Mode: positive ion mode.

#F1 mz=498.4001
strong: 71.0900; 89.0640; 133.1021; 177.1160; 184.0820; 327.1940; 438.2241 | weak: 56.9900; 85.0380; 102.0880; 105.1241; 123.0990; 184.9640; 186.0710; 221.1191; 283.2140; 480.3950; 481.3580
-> Composition C25H56NO8+; not identified further. A better scan would help confirm this. Observed at 903 s.

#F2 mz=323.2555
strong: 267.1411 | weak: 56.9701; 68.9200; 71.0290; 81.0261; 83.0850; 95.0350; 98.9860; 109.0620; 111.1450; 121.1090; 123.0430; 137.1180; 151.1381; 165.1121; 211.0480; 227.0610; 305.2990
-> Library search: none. Formula: undetermined. Observed at 903 s.

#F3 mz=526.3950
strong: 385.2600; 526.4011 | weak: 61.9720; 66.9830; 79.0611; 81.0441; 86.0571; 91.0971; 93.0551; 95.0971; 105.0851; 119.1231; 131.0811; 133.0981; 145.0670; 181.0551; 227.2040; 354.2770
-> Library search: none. Formula: undetermined. Observed at 903 s.

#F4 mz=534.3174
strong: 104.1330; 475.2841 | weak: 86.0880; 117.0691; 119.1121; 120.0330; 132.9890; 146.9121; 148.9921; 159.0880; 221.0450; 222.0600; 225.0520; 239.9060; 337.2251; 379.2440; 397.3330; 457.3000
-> Composition C24H50NNaO8P+; not identified further. A better scan would help confirm this. Observed at 903 s.

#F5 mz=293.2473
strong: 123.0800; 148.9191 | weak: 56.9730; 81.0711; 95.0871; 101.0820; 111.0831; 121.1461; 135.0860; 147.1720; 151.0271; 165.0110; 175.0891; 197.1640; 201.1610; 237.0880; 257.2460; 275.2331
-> Composition C19H33O2+; not identified further. Observed at 903 s.

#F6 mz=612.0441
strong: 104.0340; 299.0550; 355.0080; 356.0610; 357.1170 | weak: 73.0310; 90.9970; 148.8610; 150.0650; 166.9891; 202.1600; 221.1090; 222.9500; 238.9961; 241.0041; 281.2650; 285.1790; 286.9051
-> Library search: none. Formula: undetermined. Observed at 903 s.

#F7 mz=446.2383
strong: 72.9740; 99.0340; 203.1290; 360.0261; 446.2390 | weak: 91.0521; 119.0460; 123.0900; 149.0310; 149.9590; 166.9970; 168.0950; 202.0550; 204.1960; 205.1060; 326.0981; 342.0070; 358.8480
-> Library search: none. Formula: undetermined. Observed at 904 s.

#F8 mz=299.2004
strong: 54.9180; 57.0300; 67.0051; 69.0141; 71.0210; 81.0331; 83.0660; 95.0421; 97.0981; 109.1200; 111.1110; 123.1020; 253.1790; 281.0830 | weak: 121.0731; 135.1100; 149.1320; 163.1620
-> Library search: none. Formula: undetermined. Observed at 904 s.

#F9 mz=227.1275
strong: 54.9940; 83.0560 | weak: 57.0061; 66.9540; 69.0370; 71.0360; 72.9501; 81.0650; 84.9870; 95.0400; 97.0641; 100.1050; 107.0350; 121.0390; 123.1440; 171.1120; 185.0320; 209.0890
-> Composition C12H19O4+; not identified further. A better scan would help confirm this. Some main peaks are unassigned, so the spectrum may be mixed. Observed at 904 s.

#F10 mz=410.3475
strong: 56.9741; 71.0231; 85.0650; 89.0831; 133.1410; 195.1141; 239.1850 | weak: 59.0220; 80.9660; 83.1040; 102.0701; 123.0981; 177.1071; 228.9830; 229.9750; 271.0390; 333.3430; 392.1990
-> Composition C21H48NO6+; not identified further. A better scan would help confirm this. Some main peaks are unassigned, so the spectrum may be mixed. Observed at 904 s.

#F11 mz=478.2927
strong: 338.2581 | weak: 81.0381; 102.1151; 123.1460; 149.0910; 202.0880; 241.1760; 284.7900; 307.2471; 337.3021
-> Ion formula probably C23H45NO7P+. A better scan would help confirm this. Observed at 904 s.

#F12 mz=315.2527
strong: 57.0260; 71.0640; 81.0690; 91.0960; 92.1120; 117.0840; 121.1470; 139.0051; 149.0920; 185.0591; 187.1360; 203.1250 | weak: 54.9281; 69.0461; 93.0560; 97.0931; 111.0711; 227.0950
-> Ion formula probably C18H35O4+. Some main peaks are unassigned, so the spectrum may be mixed. Observed at 904 s.

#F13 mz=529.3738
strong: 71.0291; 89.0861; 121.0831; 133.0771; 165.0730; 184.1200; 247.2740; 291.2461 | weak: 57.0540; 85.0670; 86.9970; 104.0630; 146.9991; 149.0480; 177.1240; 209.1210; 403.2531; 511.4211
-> Composition C29H53O8+; not identified further. A better scan would help confirm this. Some main peaks are unassigned, so the spectrum may be mixed. Observed at 904 s.

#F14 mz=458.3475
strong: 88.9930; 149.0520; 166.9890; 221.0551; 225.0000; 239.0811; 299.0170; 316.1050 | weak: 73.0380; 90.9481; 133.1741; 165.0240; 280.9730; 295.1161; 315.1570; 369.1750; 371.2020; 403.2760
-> Composition C25H48NO6+; not identified further. A better scan would help confirm this. Some main peaks are unassigned, so the spectrum may be mixed. Observed at 905 s.

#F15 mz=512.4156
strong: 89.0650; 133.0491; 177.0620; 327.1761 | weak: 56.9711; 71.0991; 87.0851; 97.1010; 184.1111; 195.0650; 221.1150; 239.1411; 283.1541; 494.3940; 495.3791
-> Composition C26H58NO8+; not identified further. A better scan would help confirm this. Observed at 905 s.

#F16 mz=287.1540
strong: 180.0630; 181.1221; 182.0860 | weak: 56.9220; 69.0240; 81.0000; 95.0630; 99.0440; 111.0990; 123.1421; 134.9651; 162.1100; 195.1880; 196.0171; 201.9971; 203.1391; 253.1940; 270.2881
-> Ion formula probably C20H19N2+. A better scan would help confirm this. Some main peaks are unassigned, so the spectrum may be mixed. Observed at 905 s.

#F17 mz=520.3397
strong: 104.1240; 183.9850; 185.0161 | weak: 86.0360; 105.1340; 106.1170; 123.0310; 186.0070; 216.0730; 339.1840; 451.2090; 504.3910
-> Composition C26H51NO7P+; not identified further. A better scan would help confirm this. Some main peaks are unassigned, so the spectrum may be mixed. Observed at 905 s.

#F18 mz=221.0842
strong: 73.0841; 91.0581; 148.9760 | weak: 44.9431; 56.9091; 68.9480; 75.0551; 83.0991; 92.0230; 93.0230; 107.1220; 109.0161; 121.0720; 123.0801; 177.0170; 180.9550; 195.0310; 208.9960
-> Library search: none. Formula: undetermined. Observed at 906 s.

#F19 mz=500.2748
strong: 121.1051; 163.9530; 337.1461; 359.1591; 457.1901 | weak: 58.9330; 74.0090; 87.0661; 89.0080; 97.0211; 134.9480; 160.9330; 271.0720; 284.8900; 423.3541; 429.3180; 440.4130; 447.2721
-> Ion formula probably C23H44NNaO7P+. Another ion of the same compound would help confirm this. Some main peaks are unassigned, so the spectrum may be mixed. Observed at 906 s.

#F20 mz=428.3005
strong: 139.0961; 203.0701 [C12H11O3+]; 204.0871 [C8H14NO5+] | weak: 57.0631; 58.0110; 71.0230; 72.0920; 81.0680; 97.0920; 103.0220; 121.1261; 122.0800 [C4H12NO3+]; 140.1120; 149.0581; 185.1501; 186.1120 [C9H16NO3+]; 271.2400; 393.2090
-> Ion formula probably C23H42NO6+. Observed at 906 s.

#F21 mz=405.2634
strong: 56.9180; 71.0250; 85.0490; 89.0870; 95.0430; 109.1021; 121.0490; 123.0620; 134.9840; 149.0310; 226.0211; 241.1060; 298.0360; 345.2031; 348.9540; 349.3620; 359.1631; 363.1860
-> Ion formula probably C24H37O5+. A better scan would help confirm this. Observed at 906 s.

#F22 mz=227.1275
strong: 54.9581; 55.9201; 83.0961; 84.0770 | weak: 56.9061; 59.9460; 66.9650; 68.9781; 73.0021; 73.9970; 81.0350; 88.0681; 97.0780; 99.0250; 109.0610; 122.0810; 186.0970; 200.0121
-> Composition C12H19O4+; not identified further. A better scan would help confirm this. Some main peaks are unassigned, so the spectrum may be mixed. Observed at 906 s.

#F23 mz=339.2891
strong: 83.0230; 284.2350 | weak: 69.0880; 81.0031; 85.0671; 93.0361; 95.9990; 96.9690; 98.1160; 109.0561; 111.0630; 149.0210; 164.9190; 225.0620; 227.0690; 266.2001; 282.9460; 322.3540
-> Ion formula probably C21H39O3+. Some main peaks are unassigned, so the spectrum may be mixed. Observed at 906 s.

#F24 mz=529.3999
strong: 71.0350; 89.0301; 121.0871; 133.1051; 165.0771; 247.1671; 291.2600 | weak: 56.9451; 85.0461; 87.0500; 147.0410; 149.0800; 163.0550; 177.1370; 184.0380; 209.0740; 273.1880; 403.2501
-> Ion formula probably C32H53N2O4+. Some main peaks are unassigned, so the spectrum may be mixed. Observed at 906 s.

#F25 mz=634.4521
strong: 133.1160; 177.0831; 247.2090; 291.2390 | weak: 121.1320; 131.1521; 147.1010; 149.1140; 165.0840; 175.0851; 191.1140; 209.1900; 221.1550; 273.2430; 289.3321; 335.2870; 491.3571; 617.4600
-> Composition C33H64NO10+; not identified further. A better scan would help confirm this. Some main peaks are unassigned, so the spectrum may be mixed. Observed at 906 s.

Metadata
Source: Homo sapiens
MS platform: Orbitrap Eclipse
Study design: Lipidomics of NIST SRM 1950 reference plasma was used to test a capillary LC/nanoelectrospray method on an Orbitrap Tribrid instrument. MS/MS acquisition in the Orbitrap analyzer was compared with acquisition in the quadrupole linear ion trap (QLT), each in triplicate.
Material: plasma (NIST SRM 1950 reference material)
Method: MS/MS in quadrupole linear ion trap
Dataset: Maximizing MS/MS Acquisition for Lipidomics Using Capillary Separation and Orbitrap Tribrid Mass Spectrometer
